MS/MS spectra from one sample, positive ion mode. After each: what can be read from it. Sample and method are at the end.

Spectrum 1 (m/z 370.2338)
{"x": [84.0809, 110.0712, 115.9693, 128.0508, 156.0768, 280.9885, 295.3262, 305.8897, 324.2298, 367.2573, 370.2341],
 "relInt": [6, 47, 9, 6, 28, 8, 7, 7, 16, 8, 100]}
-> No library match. No formula scored well. Small ions: 156.0768 C6H10N3O2+, 110.0712 C5H8N3+, 84.0809 C5H10N+. Often a marker: 110.0712 (histidine immonium); isomers are possible. Observed at 2.6 min.

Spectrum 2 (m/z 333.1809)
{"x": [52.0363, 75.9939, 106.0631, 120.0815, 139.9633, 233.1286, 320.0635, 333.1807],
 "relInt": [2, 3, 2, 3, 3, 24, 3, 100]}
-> Ion formula probably C18H25N2O4+. A better scan would help confirm this. Observed at 2.6 min.
Peak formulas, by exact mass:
  333.1807: precursor
  233.1286: C13H17N2O2+
  120.0815: C8H10N+

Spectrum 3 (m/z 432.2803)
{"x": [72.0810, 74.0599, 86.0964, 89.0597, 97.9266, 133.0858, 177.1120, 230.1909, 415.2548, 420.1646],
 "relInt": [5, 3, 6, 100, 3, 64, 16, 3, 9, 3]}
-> Likely Nonaethylene glycol, OCCOCCOCCOCCOCCOCCOCCOCCOCCO (C18H38O10, [M+NH4]+). Class: Organooxygen compounds. Observed at 2.6 min.
Peak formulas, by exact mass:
  415.2548: C18H39O10+ (NH3 lost)
  177.1120: C8H17O4+ (piece *CCOCCOCCOCCO)
  133.0858: C6H13O3+ (piece *CCOCCOCCO)
  89.0597: C4H9O2+ (piece *CCOCCO)
Structure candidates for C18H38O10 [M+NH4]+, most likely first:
  Nonaethylene glycol, OCCOCCOCCOCCOCCOCCOCCOCCOCCO, p=0.87
  none of these, p=0.13

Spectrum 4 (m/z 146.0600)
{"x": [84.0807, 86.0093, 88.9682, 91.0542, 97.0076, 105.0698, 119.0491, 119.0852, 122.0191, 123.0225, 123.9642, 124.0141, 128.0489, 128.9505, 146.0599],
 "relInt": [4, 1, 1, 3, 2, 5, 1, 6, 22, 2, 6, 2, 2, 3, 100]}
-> Ion formula C9H8NO+; adduct and structure open. Observed at 2.6 min.

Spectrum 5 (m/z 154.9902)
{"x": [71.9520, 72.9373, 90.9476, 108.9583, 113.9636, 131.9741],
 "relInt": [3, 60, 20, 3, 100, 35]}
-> Likely inorganic or metal-containing ion. Observed at 2.7 min.

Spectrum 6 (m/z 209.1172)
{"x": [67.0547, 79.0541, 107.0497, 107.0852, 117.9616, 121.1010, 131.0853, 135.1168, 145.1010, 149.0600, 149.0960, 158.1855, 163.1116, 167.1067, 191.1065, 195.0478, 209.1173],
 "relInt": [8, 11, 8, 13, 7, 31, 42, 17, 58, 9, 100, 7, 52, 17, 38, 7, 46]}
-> [M+H-H2O]+ of C12H18O4; a weak lead is 12-hydroxyjasmonic acid, O=C(O)CC1CCC(=O)C1CC=CCCO or something close to it. Observed at 2.7 min.
Peak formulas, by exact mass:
  209.1173: precursor
  191.1065: C12H15O2+ (H2O lost)
  167.1067: C10H15O2+ (C2H2O lost)
  163.1116: C11H15O+ (CH2O2 lost)
  149.0960: C10H13O+ (C2H4O2 lost)
  149.0600: C9H9O2+ (C3H8O lost)
  145.1010: C11H13+ (CH2O2 + H2O lost)
  135.1168: C10H15+ (C2H2O3 lost)
  131.0853: C10H11+ (C2H6O3 lost)
  121.1010: C9H13+ (C3H4O3 lost)
  107.0852: C8H11+
  107.0497: C7H7O+
  79.0541: C6H7+
  67.0547: C5H7+
Structure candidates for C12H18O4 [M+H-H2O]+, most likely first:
  12-hydroxyjasmonic acid, O=C(O)CC1CCC(=O)C1CC=CCCO, p=0.22
  4'-hydroxyjasmonic acid, CC(O)C=CCC1C(=O)CCC1CC(=O)O, p=0.06
  none of these, p=0.72

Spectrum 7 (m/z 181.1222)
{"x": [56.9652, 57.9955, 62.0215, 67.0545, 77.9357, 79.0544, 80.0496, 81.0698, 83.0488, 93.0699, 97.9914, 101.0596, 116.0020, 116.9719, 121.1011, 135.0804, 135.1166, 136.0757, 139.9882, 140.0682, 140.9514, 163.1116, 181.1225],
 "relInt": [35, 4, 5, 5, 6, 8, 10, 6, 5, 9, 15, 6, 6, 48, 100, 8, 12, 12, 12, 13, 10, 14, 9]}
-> Ion C11H17O2+, likely [M+H]+ of C11H16O2; structure open. Some main peaks are unassigned, so the spectrum may be mixed. Observed at 2.7 min.

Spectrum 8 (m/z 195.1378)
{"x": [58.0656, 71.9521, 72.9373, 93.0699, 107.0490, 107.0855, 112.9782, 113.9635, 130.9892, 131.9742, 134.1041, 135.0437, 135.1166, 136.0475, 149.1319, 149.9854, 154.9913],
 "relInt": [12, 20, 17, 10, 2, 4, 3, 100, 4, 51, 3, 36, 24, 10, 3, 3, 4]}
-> Ion C12H19O2+, likely [M+H]+ of C12H18O2; structure open. Some main peaks are unassigned, so the spectrum may be mixed. Observed at 2.7 min.

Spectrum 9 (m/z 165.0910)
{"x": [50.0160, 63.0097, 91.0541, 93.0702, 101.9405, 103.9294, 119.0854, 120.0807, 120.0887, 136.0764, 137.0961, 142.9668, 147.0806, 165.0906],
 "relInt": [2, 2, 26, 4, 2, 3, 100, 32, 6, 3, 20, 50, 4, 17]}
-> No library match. No formula scored well. Precursor loses CO to 137.0961, CH2O2 to 119.0854. Small ions: 137.0961 C9H13O+, 120.0807 C8H10N+, 119.0854 C9H11+, 91.0541 C7H7+. Often a marker: 120.0807 (phenylalanine immonium), 91.0541 (benzyl or tropylium); isomers are possible. Observed at 2.7 min.

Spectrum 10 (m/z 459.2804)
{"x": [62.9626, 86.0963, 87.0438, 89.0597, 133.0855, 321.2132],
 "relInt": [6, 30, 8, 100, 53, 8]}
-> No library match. Tentative formulas, best first: C21H39N4O7+ 0.27. Small ions: 89.0597 C4H9O2+, 87.0438 C4H7O2+, 86.0963 C5H12N+. Often a marker: 89.0597 (polyethylene glycol unit), 86.0963 (leucine or isoleucine immonium); isomers are possible. Observed at 2.7 min.

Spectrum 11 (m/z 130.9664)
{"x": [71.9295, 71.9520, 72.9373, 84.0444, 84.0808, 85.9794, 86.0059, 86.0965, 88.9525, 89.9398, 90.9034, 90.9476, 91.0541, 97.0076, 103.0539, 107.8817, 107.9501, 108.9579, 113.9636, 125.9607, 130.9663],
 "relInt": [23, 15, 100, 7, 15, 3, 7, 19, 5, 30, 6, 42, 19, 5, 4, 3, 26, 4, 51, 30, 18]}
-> Likely inorganic or metal-containing ion. Observed at 2.8 min.

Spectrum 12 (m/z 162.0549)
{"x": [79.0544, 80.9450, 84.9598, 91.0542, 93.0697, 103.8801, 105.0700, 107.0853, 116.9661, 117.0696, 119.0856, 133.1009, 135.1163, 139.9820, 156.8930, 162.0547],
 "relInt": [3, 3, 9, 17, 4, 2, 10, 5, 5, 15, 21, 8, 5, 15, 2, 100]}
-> Ion formula probably C9H8NO2+. A better scan would help confirm this. Observed at 2.8 min.

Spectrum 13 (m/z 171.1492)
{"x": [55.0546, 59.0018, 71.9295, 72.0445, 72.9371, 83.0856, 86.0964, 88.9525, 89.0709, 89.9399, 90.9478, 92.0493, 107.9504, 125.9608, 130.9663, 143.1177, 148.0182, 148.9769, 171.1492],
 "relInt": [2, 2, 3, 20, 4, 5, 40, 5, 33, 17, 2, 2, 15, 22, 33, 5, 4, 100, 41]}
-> Ion formula probably C9H19N2O+. Some main peaks are unassigned, so the spectrum may be mixed. Observed at 2.8 min.

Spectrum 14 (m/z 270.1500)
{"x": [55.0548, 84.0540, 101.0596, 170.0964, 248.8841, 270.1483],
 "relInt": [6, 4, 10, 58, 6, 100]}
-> Ion C17H20NO2+, likely [M]+ of C17H20NO2; structure open. Observed at 2.8 min.
Peak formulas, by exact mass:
  270.1483: precursor
  170.0964: C12H12N+
  101.0596: C5H9O2+
  55.0548: C4H7+
Structure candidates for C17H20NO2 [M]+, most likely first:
  O=C(O)CCCC[n+]1ccc(Cc2ccccc2)cc1 (in silico), p=0.09
  O=C(O)CCCC[n+]1cccc(Cc2ccccc2)c1 (in silico), p=0.08
  none of these, p=0.83

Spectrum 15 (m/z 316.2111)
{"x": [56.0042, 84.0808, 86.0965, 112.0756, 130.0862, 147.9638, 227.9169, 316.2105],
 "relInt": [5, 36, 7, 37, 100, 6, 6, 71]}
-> Ion C16H30NO5+, likely [M+H]+ of C16H29NO5; structure open. Observed at 2.8 min.
Peak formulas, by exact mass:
  316.2105: precursor
  130.0862: C6H12NO2+
  112.0756: C6H10NO+
  86.0965: C5H12N+
  84.0808: C5H10N+

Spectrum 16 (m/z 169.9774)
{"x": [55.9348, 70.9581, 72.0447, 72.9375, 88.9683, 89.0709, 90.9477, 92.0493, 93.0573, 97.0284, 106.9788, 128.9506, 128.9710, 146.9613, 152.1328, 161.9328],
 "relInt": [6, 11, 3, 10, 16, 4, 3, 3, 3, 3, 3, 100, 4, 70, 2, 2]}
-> Likely inorganic or metal-containing ion. Observed at 2.9 min.

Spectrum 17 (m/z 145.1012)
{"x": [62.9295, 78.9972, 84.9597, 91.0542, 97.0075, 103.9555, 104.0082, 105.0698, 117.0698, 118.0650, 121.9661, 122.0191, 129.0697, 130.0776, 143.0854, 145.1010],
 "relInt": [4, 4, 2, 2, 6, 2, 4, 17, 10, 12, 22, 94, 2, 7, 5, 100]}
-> Ion formula C11H13+; adduct and structure open. A better scan would help confirm this. Some main peaks are unassigned, so the spectrum may be mixed. Observed at 3.0 min.

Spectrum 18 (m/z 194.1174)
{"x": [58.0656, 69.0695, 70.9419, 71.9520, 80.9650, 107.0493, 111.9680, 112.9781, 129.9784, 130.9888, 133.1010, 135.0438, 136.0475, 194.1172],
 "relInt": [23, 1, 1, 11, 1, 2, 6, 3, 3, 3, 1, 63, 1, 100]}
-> Ion C11H16NO2+, likely [M]+ of C11H16NO2; structure open. Observed at 3.0 min.
Peak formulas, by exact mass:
  194.1172: precursor
  135.0438: C8H7O2+ (C3H9N lost)
  58.0656: C3H8N+
Structure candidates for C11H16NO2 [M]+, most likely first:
  (4-carboxyphenyl)methyl-trimethylazanium, C[N+](C)(C)Cc1ccc(C(=O)O)cc1, p=0.48
  (3-carboxyphenyl)methyl-trimethylazanium, C[N+](C)(C)Cc1cccc(C(=O)O)c1, p=0.03
  none of these, p=0.49

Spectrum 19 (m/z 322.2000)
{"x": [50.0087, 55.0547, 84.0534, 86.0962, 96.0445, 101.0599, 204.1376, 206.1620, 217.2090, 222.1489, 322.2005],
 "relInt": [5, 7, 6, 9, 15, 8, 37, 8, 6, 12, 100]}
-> Ion formula probably C18H28NO4+. Observed at 3.0 min.
Peak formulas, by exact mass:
  322.2005: precursor
  222.1489: C13H20NO2+
  204.1376: C13H18NO+
  101.0599: C5H9O2+
  96.0445: C5H6NO+
  86.0962: C5H12N+
  55.0547: C4H7+

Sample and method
Organism: Rattus norvegicus
Acquired on: Q Exactive
Study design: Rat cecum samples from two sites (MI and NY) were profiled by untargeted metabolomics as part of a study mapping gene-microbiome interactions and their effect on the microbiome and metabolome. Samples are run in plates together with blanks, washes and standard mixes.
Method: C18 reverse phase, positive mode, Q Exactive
Material: cecum
Setting: site NY
Extract: 50% MeOH
Study: CMI - SEED - Cecum Metabolomics
Tags: rat, cecum, SEED, CMI
